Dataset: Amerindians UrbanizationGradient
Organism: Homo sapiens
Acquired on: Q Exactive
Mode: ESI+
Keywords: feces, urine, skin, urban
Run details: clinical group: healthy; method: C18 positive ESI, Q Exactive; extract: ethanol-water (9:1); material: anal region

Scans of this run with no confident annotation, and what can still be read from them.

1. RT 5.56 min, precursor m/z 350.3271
57.070 : 347 "C4H9+" / 69.070 : 54 "C5H9+" / 71.086 : 359 "C5H11+" / 81.070 : 70 "C6H9+" / 83.086 : 57 "C6H11+" / 85.101 : 245 "C6H13+" / 89.060 : 942 / 95.086 : 84 "C7H11+" / 97.101 : 53 "C7H13+" / 107.070 : 69 "C4H11O3+" / 109.101 : 56 "C8H13+" / 121.101 : 51 / 133.086 : 166 / 151.097 : 999 "C6H15O4+" / 331.263 : 55 / 332.265 : 41
Assignment: [M+NH4]+ of C19H40O4; a weak lead is 2-[2-(2-tridecoxyethoxy)ethoxy]ethanol, CCCCCCCCCCCCCOCCOCCOCCO or something close to it. Likely class: Organooxygen compounds. (p = 0.56).
Ranked candidates for C19H40O4 [M+NH4]+: 2-[2-(2-tridecoxyethoxy)ethoxy]ethanol, CCCCCCCCCCCCCOCCOCCOCCO (56%); 2-[2-[2-(11-methyldodecoxy)ethoxy]ethoxy]ethanol, CC(C)CCCCCCCCCCOCCOCCOCCO (7%); other (37%)

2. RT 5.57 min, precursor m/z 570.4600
57.070 : 140 "C4H9+" / 67.055 : 105 "C5H7+" / 71.086 : 148 "C5H11+" / 81.070 : 248 "C6H9+" / 83.086 : 108 "C6H11+" / 85.101 : 98 "C6H13+" / 89.060 : 999 "C4H9O2+" / 93.070 : 116 "C7H9+" / 95.086 : 213 "C7H11+" / 99.044 : 91 "C5H7O2+" / 107.086 : 103 "C8H11+" / 109.101 : 151 "C8H13+" / 119.086 : 88 "C9H11+" / 121.101 : 102 / 133.086 : 647 / 177.112 : 177 "C8H17O4+" / 227.128 : 107 "C12H19O4+" / 371.228 : 205 "C16H35O9+"
Assignment: Likely formula C29H60O9 ([M+NH4]+, ion C29H64NO9+). This scan alone may not settle the call. (p = 0.89).
Ranked candidates for C29H60O9 [M+NH4]+: CCCCCCCCCCCCCOCCOCCOCCOCCOCCOCCOCCOCCO (15%); CC(C)CCCCCCCCCCOCCOCCOCCOCCOCCOCCOCCOCCO (5%); other (80%)

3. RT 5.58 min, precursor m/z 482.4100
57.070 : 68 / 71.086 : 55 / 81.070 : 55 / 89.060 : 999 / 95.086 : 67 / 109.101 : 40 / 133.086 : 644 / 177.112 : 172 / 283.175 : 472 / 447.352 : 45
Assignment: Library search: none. Formula: undetermined. Fragments with one fitting formula: 95.086 C7H11+, 89.060 C4H9O2+, 81.070 C6H9+, 71.086 C5H11+, 57.070 C4H9+. Often a marker: 89.060 (polyethylene glycol unit); isomers are possible.

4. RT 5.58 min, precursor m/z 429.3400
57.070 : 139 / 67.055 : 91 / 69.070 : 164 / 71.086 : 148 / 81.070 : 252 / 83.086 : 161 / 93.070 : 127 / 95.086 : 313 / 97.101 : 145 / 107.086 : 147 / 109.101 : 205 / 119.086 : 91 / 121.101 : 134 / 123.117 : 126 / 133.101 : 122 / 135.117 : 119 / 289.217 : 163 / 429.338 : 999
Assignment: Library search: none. Formula candidates: C25H49O3S+, score 0.68. If C25H49O3S+: main product ions: 135.117 C10H15+, 123.117 C9H15+, 119.086 C9H11+, 109.101 C8H13+, 107.086 C8H11+, 97.101 C7H13+, 95.086 C7H11+, 93.070 C7H9+, 83.086 C6H11+, 81.070 C6H9+, 71.086 C5H11+, 69.070 C5H9+, 67.055 C5H7+, 57.070 C4H9+.

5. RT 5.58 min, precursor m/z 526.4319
57.070 : 181 "C4H9+" / 71.086 : 177 "C5H11+" / 81.070 : 276 "C6H9+" / 83.086 : 148 "C6H11+" / 85.065 : 164 "C5H9O+" / 89.060 : 999 / 95.086 : 212 "C7H11+" / 99.044 : 479 "C5H7O2+" / 101.060 : 245 "C5H9O2+" / 107.086 : 149 "C8H11+" / 109.101 : 153 "C8H13+" / 113.060 : 152 "C6H9O2+" / 133.086 : 626 / 133.101 : 227 / 175.112 : 228 "C12H15O+" / 193.122 : 328 "C12H17O2+" / 211.133 : 414 "C12H19O3+" / 327.201 : 280 "C14H31O8+"
Assignment: Likely formula C27H56O8 ([M+NH4]+, ion C27H60NO8+). This scan alone may not settle the call. (p = 0.92).
Ranked candidates for C27H56O8 [M+NH4]+: CCCCCCCCCCCCCOCCOCCOCCOCCOCCOCCOCCO (17%); CCCCCCCCCCCC(C)OCCOCCOCCOCCOCCOCCOCCO (in silico) (9%); other (74%)

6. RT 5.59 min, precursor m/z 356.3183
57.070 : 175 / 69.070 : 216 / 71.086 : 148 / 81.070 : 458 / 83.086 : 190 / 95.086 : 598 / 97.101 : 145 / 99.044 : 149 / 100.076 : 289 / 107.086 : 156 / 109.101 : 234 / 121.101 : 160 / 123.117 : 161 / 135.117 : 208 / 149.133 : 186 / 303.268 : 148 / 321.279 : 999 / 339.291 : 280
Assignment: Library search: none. Formula: undetermined. Mass differences fit NH3 to 339.291. Fragments with one fitting formula: 149.133 C11H17+, 135.117 C10H15+, 123.117 C9H15+, 109.101 C8H13+, 107.086 C8H11+, 100.076 C5H10NO+, 99.044 C5H7O2+, 97.101 C7H13+, 95.086 C7H11+, 83.086 C6H11+, 81.070 C6H9+, 71.086 C5H11+, 69.070 C5H9+, 57.070 C4H9+.

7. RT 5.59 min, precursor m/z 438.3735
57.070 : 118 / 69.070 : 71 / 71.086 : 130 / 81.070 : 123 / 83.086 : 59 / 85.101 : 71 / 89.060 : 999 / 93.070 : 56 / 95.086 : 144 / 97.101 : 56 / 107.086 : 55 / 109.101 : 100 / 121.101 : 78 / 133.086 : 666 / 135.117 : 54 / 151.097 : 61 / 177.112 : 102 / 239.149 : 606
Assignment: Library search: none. Formula: undetermined. Fragments with one fitting formula: 135.117 C10H15+, 109.101 C8H13+, 107.086 C8H11+, 97.101 C7H13+, 95.086 C7H11+, 93.070 C7H9+, 89.060 C4H9O2+, 85.101 C6H13+, 83.086 C6H11+, 81.070 C6H9+, 71.086 C5H11+, 69.070 C5H9+, 57.070 C4H9+. Often a marker: 89.060 (polyethylene glycol unit); isomers are possible.

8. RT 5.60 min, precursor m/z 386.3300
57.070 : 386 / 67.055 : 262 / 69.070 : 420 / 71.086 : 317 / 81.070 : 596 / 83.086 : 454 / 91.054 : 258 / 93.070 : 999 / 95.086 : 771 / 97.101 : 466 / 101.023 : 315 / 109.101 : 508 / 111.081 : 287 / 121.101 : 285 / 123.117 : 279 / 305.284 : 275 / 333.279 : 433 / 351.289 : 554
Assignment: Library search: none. Formula: undetermined. Fragments with one fitting formula: 123.117 C9H15+, 111.081 C7H11O+, 109.101 C8H13+, 101.023 C4H5O3+, 97.101 C7H13+, 95.086 C7H11+, 93.070 C7H9+, 91.054 C7H7+, 83.086 C6H11+, 81.070 C6H9+, 71.086 C5H11+, 69.070 C5H9+, 67.055 C5H7+, 57.070 C4H9+. Often a marker: 91.054 (benzyl or tropylium); isomers are possible.

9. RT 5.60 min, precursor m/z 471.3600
69.070 : 431 "C5H9+" / 81.070 : 389 "C6H9+" / 83.086 : 248 "C6H11+" / 93.070 : 165 "C7H9+" / 95.086 : 457 "C7H11+" / 97.065 : 545 "C6H9O+" / 97.101 : 227 "C7H13+" / 107.086 : 169 "C8H11+" / 109.101 : 315 "C8H13+" / 121.101 : 289 / 123.117 : 190 "C9H15+" / 125.060 : 736 "C7H9O2+" / 135.117 : 246 "C10H15+" / 143.070 : 538 "C7H11O3+" / 293.283 : 242 "C20H37O+" / 407.331 : 345 / 435.326 : 333 / 453.337 : 999
Assignment: Tentative composition C29H47N2O3+. This ion alone may not settle the call. (p = 0.50)

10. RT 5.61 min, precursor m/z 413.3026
57.070 : 81 "C4H9+" / 67.055 : 70 "C5H7+" / 69.070 : 105 "C5H9+" / 71.086 : 113 "C5H11+" / 81.070 : 176 "C6H9+" / 83.086 : 111 "C6H11+" / 93.070 : 84 "C7H9+" / 95.086 : 215 "C7H11+" / 97.101 : 85 "C7H13+" / 107.086 : 71 "C8H11+" / 109.101 : 142 "C8H13+" / 121.101 : 122 / 123.117 : 79 "C9H15+" / 135.117 : 83 "C10H15+" / 367.300 : 102 "C26H39O+" / 379.321 : 113 / 395.294 : 382 "C27H39O2+" / 413.305 : 999 "C27H41O3+ (precursor)"
Assignment: Tentative composition C27H41O3+. Possibly formed in the source. (p = 0.75)

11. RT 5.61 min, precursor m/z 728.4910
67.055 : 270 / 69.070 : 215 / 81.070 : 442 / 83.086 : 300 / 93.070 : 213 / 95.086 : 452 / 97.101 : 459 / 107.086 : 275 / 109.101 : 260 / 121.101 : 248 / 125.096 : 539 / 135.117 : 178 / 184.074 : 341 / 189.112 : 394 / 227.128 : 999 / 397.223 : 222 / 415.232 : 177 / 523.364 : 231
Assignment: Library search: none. Formula candidates: C39H70NO11+, score 0.16. Fragments with one fitting formula: 135.117 C10H15+, 109.101 C8H13+, 107.086 C8H11+, 97.101 C7H13+, 95.086 C7H11+, 93.070 C7H9+, 83.086 C6H11+, 81.070 C6H9+, 69.070 C5H9+, 67.055 C5H7+.

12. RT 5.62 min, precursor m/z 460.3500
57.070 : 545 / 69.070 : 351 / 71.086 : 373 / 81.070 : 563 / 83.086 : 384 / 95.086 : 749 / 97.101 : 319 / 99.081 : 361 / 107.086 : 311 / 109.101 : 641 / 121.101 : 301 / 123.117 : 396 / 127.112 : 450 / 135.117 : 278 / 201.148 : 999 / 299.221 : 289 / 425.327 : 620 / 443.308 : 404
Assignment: Tentative composition C29H47O4+. What was isolated is the M+1 isotope of that ion. (p = 0.54)

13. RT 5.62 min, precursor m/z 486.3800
57.070 : 390 "C4H9+" / 69.070 : 739 "C5H9+" / 71.086 : 289 "C5H11+" / 81.070 : 702 "C6H9+" / 83.086 : 776 "C6H11+" / 93.070 : 269 "C7H9+" / 95.086 : 779 "C7H11+" / 97.065 : 417 "C6H9O+" / 97.101 : 874 "C7H13+" / 109.101 : 571 "C8H13+" / 111.117 : 509 "C8H15+" / 121.101 : 318 / 123.117 : 313 "C9H15+" / 125.060 : 442 "C7H9O2+" / 291.268 : 367 "C20H35O+" / 327.289 : 999 "C20H39O3+" / 451.342 : 649 "C27H47O5+" / 469.331 : 282
Assignment: Tentative composition C27H52NO6+. (p = 0.59)

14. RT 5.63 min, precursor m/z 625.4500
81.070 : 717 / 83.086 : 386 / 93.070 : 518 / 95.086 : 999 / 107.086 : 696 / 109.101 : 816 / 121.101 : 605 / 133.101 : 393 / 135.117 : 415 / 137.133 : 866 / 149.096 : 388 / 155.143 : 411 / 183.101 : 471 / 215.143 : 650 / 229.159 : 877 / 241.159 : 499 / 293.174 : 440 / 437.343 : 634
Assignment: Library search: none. Formula: undetermined. Fragments with one fitting formula: 155.143 C10H19O+, 149.096 C10H13O+, 137.133 C10H17+, 135.117 C10H15+, 109.101 C8H13+, 107.086 C8H11+, 95.086 C7H11+, 93.070 C7H9+, 83.086 C6H11+, 81.070 C6H9+.

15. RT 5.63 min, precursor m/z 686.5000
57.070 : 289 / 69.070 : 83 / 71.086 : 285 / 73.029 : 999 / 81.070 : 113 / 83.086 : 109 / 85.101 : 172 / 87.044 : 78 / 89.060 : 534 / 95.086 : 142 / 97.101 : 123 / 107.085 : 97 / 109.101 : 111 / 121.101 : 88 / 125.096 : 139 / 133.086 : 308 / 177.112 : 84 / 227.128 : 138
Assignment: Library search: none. Formula: undetermined. Fragments with one fitting formula: 109.101 C8H13+, 107.085 C8H11+, 97.101 C7H13+, 95.086 C7H11+, 89.060 C4H9O2+, 87.044 C4H7O2+, 85.101 C6H13+, 83.086 C6H11+, 81.070 C6H9+, 73.029 C3H5O2+, 71.086 C5H11+, 69.070 C5H9+, 57.070 C4H9+. Often a marker: 89.060 (polyethylene glycol unit); isomers are possible.

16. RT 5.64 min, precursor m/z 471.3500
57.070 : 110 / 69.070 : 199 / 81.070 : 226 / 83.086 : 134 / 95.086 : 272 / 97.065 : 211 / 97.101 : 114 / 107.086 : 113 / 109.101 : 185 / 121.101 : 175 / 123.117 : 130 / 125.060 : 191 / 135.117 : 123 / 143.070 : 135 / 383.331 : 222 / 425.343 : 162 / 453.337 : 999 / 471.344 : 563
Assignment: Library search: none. Formula: undetermined. Fragments with one fitting formula: 143.070 C7H11O3+, 135.117 C10H15+, 125.060 C7H9O2+, 123.117 C9H15+, 109.101 C8H13+, 107.086 C8H11+, 97.101 C7H13+, 97.065 C6H9O+, 95.086 C7H11+, 83.086 C6H11+, 81.070 C6H9+, 69.070 C5H9+, 57.070 C4H9+.

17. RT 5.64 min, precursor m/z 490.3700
57.070 : 299 "C4H9+" / 69.070 : 185 "C5H9+" / 71.086 : 251 "C5H11+" / 81.070 : 275 "C6H9+" / 83.086 : 232 "C6H11+" / 85.101 : 163 "C6H13+" / 95.086 : 398 "C7H11+" / 97.065 : 183 "C6H9O+" / 97.101 : 451 "C7H13+" / 107.086 : 207 "C8H11+" / 109.101 : 238 "C8H13+" / 125.096 : 602 / 189.112 : 521 "C9H17O4+" / 227.128 : 999 "C12H19O4+" / 245.138 : 523 "C12H21O5+" / 285.242 : 702 "C17H33O3+" / 449.304 : 488 / 455.337 : 886 "C26H47O6+"
Assignment: Tentative composition C26H52NO7+.

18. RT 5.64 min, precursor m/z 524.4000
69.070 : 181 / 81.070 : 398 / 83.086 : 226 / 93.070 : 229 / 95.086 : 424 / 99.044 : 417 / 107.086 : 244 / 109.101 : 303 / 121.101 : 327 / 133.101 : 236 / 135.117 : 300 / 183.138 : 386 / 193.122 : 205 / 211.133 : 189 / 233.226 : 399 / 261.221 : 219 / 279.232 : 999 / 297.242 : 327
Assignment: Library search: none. Formula: undetermined. Fragments with one fitting formula: 135.117 C10H15+, 109.101 C8H13+, 107.086 C8H11+, 99.044 C5H7O2+, 95.086 C7H11+, 93.070 C7H9+, 83.086 C6H11+, 81.070 C6H9+, 69.070 C5H9+.

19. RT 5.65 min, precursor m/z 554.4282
57.070 : 413 "C4H9+" / 69.070 : 73 "C5H9+" / 71.086 : 445 "C5H11+" / 73.029 : 999 "C3H5O2+" / 81.070 : 111 "C6H9+" / 83.086 : 75 "C6H11+" / 85.101 : 275 "C6H13+" / 87.044 : 98 "C4H7O2+" / 89.060 : 916 "C4H9O2+" / 95.086 : 108 "C7H11+" / 97.101 : 66 "C7H13+" / 99.044 : 101 "C5H7O2+" / 109.101 : 73 "C8H13+" / 133.086 : 660 / 177.112 : 176 "C8H17O4+" / 209.118 : 81 "C12H17O3+" / 327.201 : 204 "C14H31O8+" / 554.424 : 73 "C28H60NO9+ (precursor)"
Assignment: Likely formula C28H56O9 ([M+NH4]+, ion C28H60NO9+). This scan alone may not settle the call. (p = 0.72).
Ranked candidates for C28H56O9 [M+NH4]+: CCCCCCCCCCCCCC(=O)OCCOCCOCCOCCOCCOCCOCCO (18%); other (82%)

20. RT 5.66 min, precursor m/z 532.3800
57.070 : 149 "C4H9+" / 71.086 : 127 "C5H11+" / 81.070 : 91 "C6H9+" / 83.086 : 94 "C6H11+" / 85.101 : 80 "C6H13+" / 93.070 : 122 "C7H9+" / 95.086 : 142 "C7H11+" / 109.101 : 80 "C8H13+" / 111.081 : 132 "C7H11O+" / 121.065 : 91 "C8H9O+" / 125.060 : 85 "C7H9O2+" / 139.075 : 999 "C8H11O2+" / 167.070 : 666 "C9H11O3+" / 185.081 : 108 "C9H13O4+" / 241.107 : 420 "C12H17O5+" / 259.117 : 134 "C12H19O6+" / 313.273 : 686 "C19H37O3+" / 497.347 : 415
Assignment: Tentative composition C26H55NNaO8+. This ion alone may not settle the call. (p = 0.84)

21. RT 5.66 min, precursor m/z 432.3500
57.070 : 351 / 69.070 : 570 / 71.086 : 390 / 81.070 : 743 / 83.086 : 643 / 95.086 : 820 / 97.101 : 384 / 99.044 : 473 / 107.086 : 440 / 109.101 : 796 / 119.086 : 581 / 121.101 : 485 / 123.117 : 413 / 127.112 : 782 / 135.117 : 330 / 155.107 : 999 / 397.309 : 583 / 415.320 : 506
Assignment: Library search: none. Formula candidates: C24H50NO3S+, score 0.64. The first would be C24H49NO3S as [M+H]+. If C24H50NO3S+: main product ions: 155.107 C9H15O2+, 135.117 C10H15+, 127.112 C8H15O+, 123.117 C9H15+, 119.086 C9H11+, 109.101 C8H13+, 107.086 C8H11+, 99.044 C5H7O2+, 97.101 C7H13+, 95.086 C7H11+, 83.086 C6H11+, 81.070 C6H9+, 71.086 C5H11+, 69.070 C5H9+, 57.070 C4H9+.

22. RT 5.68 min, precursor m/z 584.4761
57.070 : 61 "C4H9+" / 71.086 : 58 "C5H11+" / 81.070 : 47 "C6H9+" / 85.101 : 45 "C6H13+" / 87.044 : 57 "C4H7O2+" / 89.060 : 999 "C4H9O2+" / 95.086 : 42 "C7H11+" / 133.086 : 674 / 177.112 : 197 "C8H17O4+" / 371.228 : 196 "C16H35O9+"
Assignment: [M+NH4]+ of C30H62O9; a weak lead is CCCCCCCCCCCCCCOCCOCCOCCOCCOCCOCCOCCOCCO or something close to it. (p = 0.61).
Ranked candidates for C30H62O9 [M+NH4]+: CCCCCCCCCCCCCCOCCOCCOCCOCCOCCOCCOCCOCCO (61%); other (39%)

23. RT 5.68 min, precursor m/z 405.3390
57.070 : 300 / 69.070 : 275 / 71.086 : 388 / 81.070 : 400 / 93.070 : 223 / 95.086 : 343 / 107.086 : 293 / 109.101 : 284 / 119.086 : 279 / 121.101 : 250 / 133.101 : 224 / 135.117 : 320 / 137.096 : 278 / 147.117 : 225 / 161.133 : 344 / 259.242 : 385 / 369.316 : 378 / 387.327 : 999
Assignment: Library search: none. Formula: undetermined. Fragments with one fitting formula: 161.133 C12H17+, 147.117 C11H15+, 135.117 C10H15+, 119.086 C9H11+, 109.101 C8H13+, 107.086 C8H11+, 95.086 C7H11+, 93.070 C7H9+, 81.070 C6H9+, 71.086 C5H11+, 69.070 C5H9+, 57.070 C4H9+.

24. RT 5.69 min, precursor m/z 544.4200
57.070 : 527 "C4H9+" / 69.070 : 254 "C5H9+" / 71.086 : 361 "C5H11+" / 81.070 : 502 "C6H9+" / 83.086 : 303 "C6H11+" / 85.101 : 287 "C6H13+" / 89.060 : 829 / 93.070 : 295 "C7H9+" / 95.086 : 637 "C7H11+" / 107.086 : 280 "C8H11+" / 109.101 : 451 "C8H13+" / 118.086 : 999 / 121.065 : 456 "C8H9O+" / 121.101 : 345 / 133.086 : 554 / 165.091 : 403 "C10H13O2+" / 209.117 : 392 "C12H17O3+" / 359.206 : 378 "C18H31O7+"
Assignment: Tentative composition C30H58NO7+. This scan alone may not settle the call. (p = 0.88)

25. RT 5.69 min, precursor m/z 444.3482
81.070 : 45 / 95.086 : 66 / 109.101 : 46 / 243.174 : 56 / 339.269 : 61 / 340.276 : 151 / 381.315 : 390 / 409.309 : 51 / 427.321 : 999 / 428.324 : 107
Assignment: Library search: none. Formula candidates: C28H46NO3+, score 0.82. If C28H46NO3+: fragment formulas: 427.321 C28H43O3+, 409.309 C28H41O2+, 381.315 C27H41O+, 339.269 C24H35O+, 243.174 C17H23O+, 109.101 C8H13+, 95.086 C7H11+, 81.070 C6H9+. Mass differences fit NH3 to 427.321.
